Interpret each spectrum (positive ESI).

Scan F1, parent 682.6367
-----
	[95.087]=0.06 "C7H11+"
	[109.101]=0.04 "C8H13+"
	[121.101]=0.03 "C9H13+"
	[123.118]=0.03 "C9H15+"
	[135.117]=0.04 "C10H15+"
	[137.132]=0.08 "C10H17+"
	[149.133]=0.03 "C11H17+"
	[151.148]=0.03 "C11H19+"
	[177.165]=0.03 "C13H21+"
	[191.179]=0.14 "C14H23+"
	[203.178]=0.07 "C15H23+"
	[205.191]=0.06
	[217.195]=0.04 "C16H25+"
	[231.208]=0.03 "C17H27+"
	[245.224]=0.04 "C18H29+"
	[259.240]=0.04 "C19H31+"
	[262.251]=0.14 "C18H32N+"
	[263.238]=0.07 "C18H31O+"
	[271.240]=0.03 "C20H31+"
	[280.262]=0.27 "C18H34NO+"
	[281.265]=0.05
	[298.272]=0.10 "C18H36NO2+"
	[299.275]=0.03
	[316.283]=0.03 "C18H38NO3+"
	[384.380]=0.07 "C24H50NO2+"
	[409.382]=0.55
	[410.385]=0.22
	[411.388]=0.03
	[426.391]=0.03 "C26H52NO3+"
	[646.613]=0.10 "C42H80NO3+ (2 H2O lost)"
	[647.621]=0.05
	[663.450]=0.04
	[664.624]=0.60 "C42H82NO4+ (H2O lost)"
	[665.627]=0.24
	[666.628]=0.04
	[682.634]=1.00 "C42H84NO5+ precursor"
-----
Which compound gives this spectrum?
Tentatively the lipid Cer 42:1;O4 (C42H83NO5, [M+H]+). Confidence 0.51. Retention 19.9 min.

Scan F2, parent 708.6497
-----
	[95.087]=0.04 "C7H11+"
	[109.103]=0.03 "C8H13+"
	[149.132]=0.02 "C11H17+"
	[191.179]=0.06 "C14H23+"
	[205.195]=0.03 "C15H25+"
	[217.197]=0.02
	[245.225]=0.03 "C18H29+"
	[262.252]=0.13 "C18H32N+"
	[263.236]=0.08 "C18H31O+"
	[280.262]=0.24 "C18H34NO+"
	[281.266]=0.05
	[298.273]=0.07 "C18H36NO2+"
	[316.281]=0.03 "C18H38NO3+"
	[409.382]=0.18
	[410.389]=0.10
	[411.394]=0.02
	[452.410]=0.08 "C28H54NO3+"
	[654.615]=0.02 "C44H80NO2+ (3 H2O lost)"
	[672.629]=0.08 "C44H82NO3+ (2 H2O lost)"
	[673.638]=0.04
	[690.639]=0.51 "C44H84NO4+ (H2O lost)"
	[691.644]=0.25
	[692.646]=0.05
	[708.649]=1.00 "C44H86NO5+ precursor"
-----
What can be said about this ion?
Tentatively the lipid Cer 44:2;O4 (C44H85NO5, [M+H]+). Confidence 0.69. Retention 19.8 min.

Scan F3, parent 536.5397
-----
	[81.072]=0.14
	[95.086]=0.35 "C7H11+"
	[97.102]=0.39 "C7H13+"
	[107.087]=0.11 "C8H11+"
	[109.102]=0.45 "C8H13+"
	[111.117]=0.18 "C8H15+"
	[121.101]=0.17 "C9H13+"
	[123.116]=0.18 "C9H15+"
	[125.134]=0.12
	[135.119]=0.15
	[136.122]=0.08
	[137.132]=0.22 "C10H17+"
	[139.149]=0.09 "C10H19+"
	[149.129]=0.08
	[151.148]=0.11 "C11H19+"
	[155.142]=0.08 "C10H19O+"
	[163.147]=0.12 "C12H19+"
	[165.164]=0.10 "C12H21+"
	[177.164]=0.08 "C13H21+"
	[179.180]=0.09 "C13H23+"
	[197.189]=0.09 "C13H25O+"
	[219.210]=0.08 "C16H27+"
	[247.243]=0.12 "C18H31+"
	[281.292]=0.25
	[282.276]=0.12 "C18H36NO+"
	[299.303]=0.19
	[377.374]=0.41 "C26H49O+"
	[393.371]=0.26 "C26H49O2+"
	[483.488]=0.56 "C35H63+ (2 H2O + NH3 lost)"
	[484.493]=0.38
	[501.503]=1.00 "C35H65O+ (H2O + NH3 lost)"
	[502.501]=0.29 "C34H64NO+ (CH6O lost)"
	[519.515]=0.93 "C35H67O2+ (NH3 lost)"
	[519.561]=0.41
	[520.515]=0.40
	[520.574]=0.13
-----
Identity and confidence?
Tentative composition C35H70NO2+. Confidence 0.77. Retention 20.0 min.

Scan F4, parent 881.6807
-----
	[109.100]=0.01 "C8H13+"
	[123.118]=0.01 "C9H15+"
	[135.121]=0.01
	[149.136]=0.01
	[246.240]=0.01 "C14H32NO2+"
	[297.097]=0.02 "C14H17O7+"
	[407.364]=0.01
	[409.223]=0.01
	[409.380]=0.02
	[425.364]=0.01 "C26H49O4+"
	[493.264]=0.01
	[579.530]=0.01 "C37H71O4+"
	[703.692]=0.01
	[720.690]=0.16 "C46H90NO4+"
	[721.686]=0.06 "C45H89N2O4+"
	[722.693]=0.01
	[863.814]=0.01
	[879.700]=0.02
	[881.680]=1.00 "C50H93N2O10+ precursor"
-----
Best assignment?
Tentative composition C50H93N2O10+. Another ion of the same compound would help confirm this. Confidence 0.73. Retention 19.9 min.

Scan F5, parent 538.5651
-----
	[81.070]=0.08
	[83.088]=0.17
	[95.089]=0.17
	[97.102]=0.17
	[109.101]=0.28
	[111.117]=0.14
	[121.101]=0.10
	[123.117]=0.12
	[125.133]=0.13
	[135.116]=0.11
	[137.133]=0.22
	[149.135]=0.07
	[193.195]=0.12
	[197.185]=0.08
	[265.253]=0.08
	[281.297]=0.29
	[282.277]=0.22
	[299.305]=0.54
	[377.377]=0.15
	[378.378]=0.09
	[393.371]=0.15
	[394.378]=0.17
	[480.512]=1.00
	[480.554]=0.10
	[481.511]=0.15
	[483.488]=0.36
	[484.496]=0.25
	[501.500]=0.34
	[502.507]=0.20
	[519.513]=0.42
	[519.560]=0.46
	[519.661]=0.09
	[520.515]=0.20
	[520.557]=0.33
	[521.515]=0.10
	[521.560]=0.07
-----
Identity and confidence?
Precursor loses H2O to 520.557. By mass alone: 137.133 C10H17+, 125.133 C9H17+, 123.117 C9H15+, 111.117 C8H15+, 97.102 C7H13+, 81.070 C6H9+. No confident formula. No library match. Retention 20.0 min.

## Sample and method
Organism: Euphorbia segetalis
Instrument: Maxis II q-TOF
Preparation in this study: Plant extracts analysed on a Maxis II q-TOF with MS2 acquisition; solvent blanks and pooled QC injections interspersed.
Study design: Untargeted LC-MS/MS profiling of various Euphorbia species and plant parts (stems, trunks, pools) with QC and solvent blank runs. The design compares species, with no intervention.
Sample metadata: material: stem
Study: Various plant parts
